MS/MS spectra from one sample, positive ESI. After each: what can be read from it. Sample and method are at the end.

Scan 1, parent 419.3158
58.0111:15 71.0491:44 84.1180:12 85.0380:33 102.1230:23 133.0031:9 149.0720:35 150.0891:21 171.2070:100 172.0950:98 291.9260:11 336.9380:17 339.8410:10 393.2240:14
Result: Ion formula probably C26H43O4+. Some main peaks are unassigned, so the spectrum may be mixed. Eluted at 3179 s.

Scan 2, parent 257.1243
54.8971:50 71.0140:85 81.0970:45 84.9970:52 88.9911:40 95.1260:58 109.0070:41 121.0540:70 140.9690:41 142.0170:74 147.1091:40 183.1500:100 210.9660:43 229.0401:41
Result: Formula: undetermined. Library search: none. Eluted at 3178 s.

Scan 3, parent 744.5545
184.0750:100[C12H10NO+] 184.8331:6 413.8421:5 455.8111:4 497.9240:5 512.6740:5 526.8470:4 538.6821:4 539.2650:5 539.8921:14 579.5421:6 603.5250:46 621.5490:4 621.9740:12
Result: Ion formula probably C41H79NO8P+. Eluted at 3177 s.

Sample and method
Organism or sample type: Homo sapiens
Instrument: Orbitrap Eclipse
Study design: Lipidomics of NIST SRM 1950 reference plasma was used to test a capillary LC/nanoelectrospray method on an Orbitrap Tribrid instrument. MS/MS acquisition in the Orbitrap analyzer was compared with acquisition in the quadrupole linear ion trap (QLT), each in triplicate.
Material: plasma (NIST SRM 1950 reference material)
Method: MS/MS in quadrupole linear ion trap
Dataset: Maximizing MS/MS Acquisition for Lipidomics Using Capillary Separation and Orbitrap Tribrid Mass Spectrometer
Tags: lipidomics, nanoLC, tribrid instrument
Repository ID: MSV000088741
